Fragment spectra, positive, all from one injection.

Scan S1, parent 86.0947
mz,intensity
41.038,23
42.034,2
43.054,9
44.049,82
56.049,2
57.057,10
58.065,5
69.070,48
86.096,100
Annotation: Ion C5H12N+, likely [M+H]+ of C5H11N; structure open. Observed at 159 s. Collision energy 50.
Peak formulas, by exact mass: 41.038 C3H5+ loss of C2H7N | 43.054 C3H7+ loss of C2H5N | 44.049 C2H6N+ loss of C3H6 | 58.065 C3H8N+ loss of C2H4 | 69.070 C5H9+ loss of NH3 | 86.096 C5H12N+ precursor
Possible structures for C5H11N [M+H]+ (probability): Piperidine, C1CCNCC1 (0.11) | something else (0.89)

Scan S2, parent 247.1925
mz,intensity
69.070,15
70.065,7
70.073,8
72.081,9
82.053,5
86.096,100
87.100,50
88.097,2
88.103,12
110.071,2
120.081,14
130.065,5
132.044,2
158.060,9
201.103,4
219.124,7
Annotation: [M+H]+ of C12H24N2O3; a weak lead is H-Leu-Ile-OH, CCC(C)C(NC(=O)C(N)CC(C)C)C(=O)O or something close to it. The selected precursor is its M+2 isotope peak. The spectrum may be mixed. Observed at 159 s. Collision energy 50.

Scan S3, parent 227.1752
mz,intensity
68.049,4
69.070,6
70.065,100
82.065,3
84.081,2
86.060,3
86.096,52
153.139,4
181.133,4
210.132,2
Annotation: Ion C12H23N2O2+, likely [M+H]+ of C12H22N2O2; structure open. The spectrum may be mixed. Observed at 160 s. Collision energy 50.
Peak formulas, by exact mass: 68.049 C4H6N+ | 69.070 C5H9+ | 70.065 C4H8N+ | 86.096 C5H12N+ | 181.133 C10H17N2O+ loss of C2H6O

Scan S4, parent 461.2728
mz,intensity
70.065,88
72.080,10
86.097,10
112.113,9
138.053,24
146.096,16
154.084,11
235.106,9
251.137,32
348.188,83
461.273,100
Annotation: Ion C22H38N4NaO5+, likely [M+Na]+ of C22H38N4O5; structure open. Observed at 160 s. Collision energy 50.
Peak formulas, by exact mass: 70.065 C4H8N+ | 72.080 C4H10N+ | 86.097 C5H12N+ | 112.113 C7H14N+ | 138.053 C5H9NNaO2+ | 146.096 C10H12N+ | 154.084 C6H13NNaO2+ | 235.106 C10H16N2NaO3+ | 348.188 C16H27N3NaO4+ | 461.273 C22H38N4NaO5+ precursor
Possible structures for C22H38N4O5 [M+Na]+ (probability): CC(C)CC(N)C(=O)N1CCCC1C(=O)N1CCCC1C(=O)NC(CC(C)C)C(=O)O (0.05) | CCC(C)C(N)C(=O)N1CCCC1C(=O)N1CCCC1C(=O)NC(C(=O)O)C(C)CC (in silico) (0.04) | CCC(C)C(N)C(=O)N1CCCC1C(=O)N1CCCC1C(=O)NC(CC(C)C)C(=O)O (in silico) (0.04) | something else (0.87)

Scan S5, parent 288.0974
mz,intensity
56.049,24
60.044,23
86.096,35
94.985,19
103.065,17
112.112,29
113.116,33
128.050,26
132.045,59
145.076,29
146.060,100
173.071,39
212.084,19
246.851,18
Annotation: Tentative composition C14H14N3O4+. Observed at 160 s. Collision energy 50.
Peak formulas, by exact mass: 56.049 C3H6N+ | 60.044 C2H6NO+ | 128.050 C9H6N+ | 132.045 C8H6NO+ | 145.076 C9H9N2+ | 146.060 C9H8NO+ | 173.071 C10H9N2O+
Possible structures for C14H13N3O4 [M+H]+ (probability): 4-amino-4-oxo-2-(quinoline-2-carbonylamino)butanoic acid, NC(=O)CC(NC(=O)c1ccc2ccccc2n1)C(=O)O (0.30) | something else (0.70)

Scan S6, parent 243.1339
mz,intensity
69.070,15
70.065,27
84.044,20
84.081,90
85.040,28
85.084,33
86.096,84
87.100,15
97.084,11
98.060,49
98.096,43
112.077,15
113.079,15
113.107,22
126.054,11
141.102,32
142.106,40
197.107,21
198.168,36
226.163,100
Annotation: Ion C11H19N2O4+, likely [M+H]+ of C11H18N2O4; structure open. The spectrum may be mixed. Observed at 160 s. Collision energy 50.
Peak formulas, by exact mass: 69.070 C5H9+ | 70.065 C4H8N+ | 84.044 C4H6NO+ | 84.081 C5H10N+ | 85.040 C3H5N2O+ | 86.096 C5H12N+ | 98.060 C5H8NO+ | 98.096 C6H12N+ | 112.077 C6H10NO+ | 113.107 C6H13N2+ | 126.054 C6H8NO2+ | 141.102 C7H13N2O+

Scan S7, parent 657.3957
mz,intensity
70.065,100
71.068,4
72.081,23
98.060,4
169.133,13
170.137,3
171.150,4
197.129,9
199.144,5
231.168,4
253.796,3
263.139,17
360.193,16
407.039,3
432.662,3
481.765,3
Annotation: [M+H]+ of C34H52N6O7; a weak lead is CC(C)C(N)C(=O)NC(C(=O)NC(C(=O)N1CCCC1C(=O)N1CCCC1C(=O)NC(Cc1ccccc1)C(=O)O)C(C)C)C(C)C or something close to it. The spectrum may be mixed. Observed at 160 s. Collision energy 50.
Peak formulas, by exact mass: 70.065 C4H8N+ | 72.081 C4H10N+ | 169.133 C9H17N2O+ | 197.129 C10H17N2O2+ | 199.144 C10H19N2O2+ | 263.139 C14H19N2O3+
Possible structures for C34H52N6O7 [M+H]+ (probability): CC(C)C(N)C(=O)NC(C(=O)NC(C(=O)N1CCCC1C(=O)N1CCCC1C(=O)NC(Cc1ccccc1)C(=O)O)C(C)C)C(C)C (0.64) | something else (0.36)

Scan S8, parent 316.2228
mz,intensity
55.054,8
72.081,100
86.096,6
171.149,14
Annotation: Likely CC(C)C(N)C(=O)NC(C(=O)NC(C(=O)O)C(C)C)C(C)C or a close isomer (C15H29N3O4, [M+H]+). Observed at 160 s. Collision energy 50.
Peak formulas, by exact mass: 55.054 C4H7+ | 72.081 C4H10N+ | 86.096 C5H12N+ | 171.149 C9H19N2O+
Possible structures for C15H29N3O4 [M+H]+ (probability): CC(C)C(N)C(=O)NC(C(=O)NC(C(=O)O)C(C)C)C(C)C (0.77) | something else (0.23)

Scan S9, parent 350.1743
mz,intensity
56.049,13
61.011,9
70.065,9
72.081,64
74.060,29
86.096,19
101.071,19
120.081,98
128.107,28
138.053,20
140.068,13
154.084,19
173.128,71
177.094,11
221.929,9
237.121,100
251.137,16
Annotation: By mass alone: 173.128 C8H17N2O2+, 128.107 C7H14NO+, 120.081 C8H10N+, 101.071 C4H9N2O+, 86.096 C5H12N+, 74.060 C3H8NO+, 72.081 C4H10N+, 70.065 C4H8N+, 56.049 C3H6N+. Commonly read as 120.081 (phenylalanine immonium), 86.096 (leucine or isoleucine immonium), though other structures fit. The spectrum may be mixed. Observed at 160 s. Collision energy 50.

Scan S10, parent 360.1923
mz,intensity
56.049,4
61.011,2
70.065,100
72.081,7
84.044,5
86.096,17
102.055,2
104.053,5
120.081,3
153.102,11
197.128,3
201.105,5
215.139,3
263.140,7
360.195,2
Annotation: Likely Pro-Pro-Phe, O=C(O)C(Cc1ccccc1)NC(=O)C1CCCN1C(=O)C1CCCN1 or a close isomer (C19H25N3O4, [M+H]+). The spectrum may be mixed. Observed at 161 s. Collision energy 50.
Peak formulas, by exact mass: 56.049 C3H6N+ | 70.065 C4H8N+ | 72.081 C4H10N+ | 84.044 C4H6NO+ | 86.096 C5H12N+ | 153.102 C8H13N2O+ | 360.195 C19H26N3O4+ precursor
Possible structures for C19H25N3O4 [M+H]+ (probability): Pro-Pro-Phe, O=C(O)C(Cc1ccccc1)NC(=O)C1CCCN1C(=O)C1CCCN1 (0.71) | something else (0.29)

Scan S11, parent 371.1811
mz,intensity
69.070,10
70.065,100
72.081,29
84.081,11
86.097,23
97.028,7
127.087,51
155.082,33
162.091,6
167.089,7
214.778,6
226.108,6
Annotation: Tentative composition C17H27N2O7+. Observed at 161 s. Collision energy 50.
Peak formulas, by exact mass: 69.070 C5H9+ | 70.065 C4H8N+ | 72.081 C4H10N+ | 84.081 C5H10N+ | 86.097 C5H12N+ | 97.028 C5H5O2+ | 127.087 C6H11N2O+ | 155.082 C7H11N2O2+ | 162.091 C10H12NO+

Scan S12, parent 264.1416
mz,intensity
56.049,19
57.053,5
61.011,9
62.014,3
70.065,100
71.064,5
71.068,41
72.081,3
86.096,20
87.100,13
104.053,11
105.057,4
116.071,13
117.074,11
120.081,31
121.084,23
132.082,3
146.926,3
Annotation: Ion C14H19N2O3+, likely [M+H]+ of C14H18N2O3; structure open. The selected precursor is its M+1 isotope peak. Observed at 161 s. Collision energy 50.

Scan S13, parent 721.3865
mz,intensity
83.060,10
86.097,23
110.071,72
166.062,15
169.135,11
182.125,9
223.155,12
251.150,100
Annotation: By mass alone: 110.071 C5H8N3+, 86.097 C5H12N+, 83.060 C4H7N2+. Commonly read as 110.071 (histidine immonium), 86.097 (leucine or isoleucine immonium), though other structures fit. Observed at 161 s. Collision energy 50.

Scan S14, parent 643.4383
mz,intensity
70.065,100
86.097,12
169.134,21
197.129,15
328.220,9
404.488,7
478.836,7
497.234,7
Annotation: Tentative composition C31H59N6O8+. Observed at 161 s. Collision energy 50.
Peak formulas, by exact mass: 70.065 C4H8N+ | 86.097 C5H12N+ | 169.134 C9H17N2O+ | 197.129 C10H17N2O2+

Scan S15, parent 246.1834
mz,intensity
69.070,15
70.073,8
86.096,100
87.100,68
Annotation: By mass alone: 86.096 C5H12N+, 69.070 C5H9+. Commonly read as 86.096 (leucine or isoleucine immonium), though other structures fit. The spectrum may be mixed. Observed at 161 s. Collision energy 50.

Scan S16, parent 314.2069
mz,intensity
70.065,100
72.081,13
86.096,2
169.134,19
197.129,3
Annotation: [M+H]+ of C15H27N3O4; a weak lead is Pro-Val-Val, CC(C)C(NC(=O)C(NC(=O)C1CCCN1)C(C)C)C(=O)O or something close to it. Observed at 161 s. Collision energy 50.
Peak formulas, by exact mass: 70.065 C4H8N+ | 72.081 C4H10N+ | 169.134 C9H17N2O+
Possible structures for C15H27N3O4 [M+H]+ (probability): Pro-Val-Val, CC(C)C(NC(=O)C(NC(=O)C1CCCN1)C(C)C)C(=O)O (0.67) | something else (0.33)

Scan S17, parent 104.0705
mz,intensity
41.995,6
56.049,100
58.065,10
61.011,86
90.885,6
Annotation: Ion C4H10NO2+, likely [M+H]+ of C4H9NO2; structure open. This scan alone may not settle the call. Observed at 162 s. Collision energy 50.
Peak formulas, by exact mass: 56.049 C3H6N+ loss of CH4O2 | 58.065 C3H8N+ loss of CH2O2

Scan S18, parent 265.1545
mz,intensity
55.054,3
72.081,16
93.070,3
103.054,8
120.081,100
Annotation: Likely Phenylalanylvaline, CC(C)C(NC(=O)C(N)Cc1ccccc1)C(=O)O or a close isomer (C14H20N2O3, [M+H]+). Observed at 162 s. Collision energy 50.
Peak formulas, by exact mass: 72.081 C4H10N+ | 103.054 C8H7+ | 120.081 C8H10N+
Possible structures for C14H20N2O3 [M+H]+ (probability): Phenylalanylvaline, CC(C)C(NC(=O)C(N)Cc1ccccc1)C(=O)O (0.79) | something else (0.21)

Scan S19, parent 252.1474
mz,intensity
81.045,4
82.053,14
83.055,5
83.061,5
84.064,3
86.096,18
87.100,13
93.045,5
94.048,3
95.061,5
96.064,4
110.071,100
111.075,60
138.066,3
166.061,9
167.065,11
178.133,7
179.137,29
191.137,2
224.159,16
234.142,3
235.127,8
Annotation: By mass alone: 110.071 C5H8N3+, 86.096 C5H12N+. Commonly read as 110.071 (histidine immonium), 86.096 (leucine or isoleucine immonium), though other structures fit. The spectrum may be mixed. Observed at 162 s. Collision energy 50.

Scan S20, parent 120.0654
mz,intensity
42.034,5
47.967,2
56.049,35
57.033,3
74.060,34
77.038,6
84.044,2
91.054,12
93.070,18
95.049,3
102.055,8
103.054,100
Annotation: Composition C4H10NO3+; not identified further. Observed at 162 s. Collision energy 50.

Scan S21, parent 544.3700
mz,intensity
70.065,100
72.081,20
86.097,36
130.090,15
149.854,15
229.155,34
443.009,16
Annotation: By mass alone: 86.097 C5H12N+, 72.081 C4H10N+, 70.065 C4H8N+. Commonly read as 86.097 (leucine or isoleucine immonium), 70.065 (proline immonium), though other structures fit. Observed at 162 s. Collision energy 50.

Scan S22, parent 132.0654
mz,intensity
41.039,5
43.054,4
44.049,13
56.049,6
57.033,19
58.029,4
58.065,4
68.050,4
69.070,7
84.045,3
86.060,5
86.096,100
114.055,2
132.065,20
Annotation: Composition C5H10NO3+; not identified further. Some main peaks are unassigned, so the spectrum may be mixed. The spectrum may be mixed. Observed at 162 s. Collision energy 50.

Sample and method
Species: Escherichia coli
Mass spectrometer: Thermo Orbitrap Exploris 240
Time: 0 h
Material: culture supernatant
Treatment: untreated growth control
Strain: clinical isolate
Dataset: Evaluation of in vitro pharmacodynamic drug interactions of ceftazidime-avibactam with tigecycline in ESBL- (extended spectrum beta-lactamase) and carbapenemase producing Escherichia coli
